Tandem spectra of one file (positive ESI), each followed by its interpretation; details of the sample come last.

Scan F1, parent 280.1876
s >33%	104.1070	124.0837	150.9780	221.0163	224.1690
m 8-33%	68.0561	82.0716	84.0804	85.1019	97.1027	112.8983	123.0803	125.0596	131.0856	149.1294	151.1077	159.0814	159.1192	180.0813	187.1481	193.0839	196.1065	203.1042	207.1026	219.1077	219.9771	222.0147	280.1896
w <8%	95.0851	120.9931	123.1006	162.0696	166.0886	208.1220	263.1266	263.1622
By mass alone: 104.1070 C5H14NO+, 95.0851 C7H11+, 85.1019 C6H13+, 84.0804 C5H10N+.

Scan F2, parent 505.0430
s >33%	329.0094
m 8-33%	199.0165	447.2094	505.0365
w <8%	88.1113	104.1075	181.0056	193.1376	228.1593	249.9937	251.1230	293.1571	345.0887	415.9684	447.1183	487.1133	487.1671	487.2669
Precursor loses C6H8O6 to 329.0094. By mass alone: 104.1075 C5H14NO+, 88.1113 C5H14N+.

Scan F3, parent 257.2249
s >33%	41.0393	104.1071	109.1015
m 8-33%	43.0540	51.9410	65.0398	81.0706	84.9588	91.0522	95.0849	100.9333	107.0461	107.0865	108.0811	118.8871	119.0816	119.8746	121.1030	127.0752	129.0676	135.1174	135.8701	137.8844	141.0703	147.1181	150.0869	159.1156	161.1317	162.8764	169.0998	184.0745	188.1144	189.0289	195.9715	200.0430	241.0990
By mass alone: 135.1174 C10H15+, 109.1015 C8H13+, 107.0865 C8H11+, 81.0706 C6H9+, 43.0540 C3H7+, 41.0393 C3H5+.

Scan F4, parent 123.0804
s >33%	41.0391 [C3H5+ (C5H6O lost)]	43.0184 [C2H3O+ (C6H8 lost)]	55.0549 [C4H7+ (C4H4O lost)]	57.0340 [C3H5O+ (C5H6 lost)]	62.9819	76.9990	79.0546 [C6H7+ (C2H4O lost)]	81.9374	93.0692 [C7H9+ (CH2O lost)]	123.0802 [C8H11O+ precursor]
m 8-33%	44.9917	45.9797	46.9871	55.9342	60.9851	67.0544 [C5H7+ (C3H4O lost)]	69.0344 [C4H5O+ (C4H6 lost)]	69.0699 [C5H9+ (C3H2O lost)]	72.9381	77.0370	80.0611	81.0701 [C6H9+ (C2H2O lost)]	90.0470	105.0690 [C8H9+ (H2O lost)]	108.0547
w <8%	45.0332 [C2H5O+ (C6H6 lost)]	56.9435	64.9998	95.0821
C8H11O+; most likely C8H10O as [M+H]+. No structure assigned. (p = 0.76).

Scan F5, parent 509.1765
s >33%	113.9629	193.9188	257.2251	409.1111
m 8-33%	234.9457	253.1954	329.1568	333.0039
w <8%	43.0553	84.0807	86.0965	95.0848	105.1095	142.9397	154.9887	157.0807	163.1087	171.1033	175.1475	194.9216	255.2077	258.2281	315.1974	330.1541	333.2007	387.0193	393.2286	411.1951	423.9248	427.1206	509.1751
By mass alone: 86.0965 C5H12N+, 84.0807 C5H10N+.

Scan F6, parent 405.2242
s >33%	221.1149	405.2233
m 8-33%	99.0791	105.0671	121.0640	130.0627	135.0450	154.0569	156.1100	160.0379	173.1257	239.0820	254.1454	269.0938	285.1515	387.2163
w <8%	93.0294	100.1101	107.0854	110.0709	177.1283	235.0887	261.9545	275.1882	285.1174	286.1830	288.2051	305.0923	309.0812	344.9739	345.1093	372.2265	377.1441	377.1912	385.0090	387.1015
Precursor loses C2H4 to 377.1912. By mass alone: 107.0854 C8H11+.

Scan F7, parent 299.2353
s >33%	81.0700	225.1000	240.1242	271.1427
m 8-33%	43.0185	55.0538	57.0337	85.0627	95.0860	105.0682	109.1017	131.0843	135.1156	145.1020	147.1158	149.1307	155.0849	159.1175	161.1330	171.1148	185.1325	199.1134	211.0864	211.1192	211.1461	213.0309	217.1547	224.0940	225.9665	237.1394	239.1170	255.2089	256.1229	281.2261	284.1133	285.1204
Ion formula probably C21H31O+.

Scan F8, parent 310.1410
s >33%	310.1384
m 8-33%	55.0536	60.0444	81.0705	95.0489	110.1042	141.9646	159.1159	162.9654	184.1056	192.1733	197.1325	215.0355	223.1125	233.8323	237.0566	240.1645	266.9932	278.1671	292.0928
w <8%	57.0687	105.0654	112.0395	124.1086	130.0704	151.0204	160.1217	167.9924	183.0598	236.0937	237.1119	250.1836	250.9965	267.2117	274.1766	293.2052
By mass alone: 112.0395 C5H6NO2+, 81.0705 C6H9+, 60.0444 C2H6NO+, 57.0687 C4H9+, 55.0536 C4H7+.

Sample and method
Species: Homo sapiens
Instrument: 6545 Q-TOF LC/MS
Study: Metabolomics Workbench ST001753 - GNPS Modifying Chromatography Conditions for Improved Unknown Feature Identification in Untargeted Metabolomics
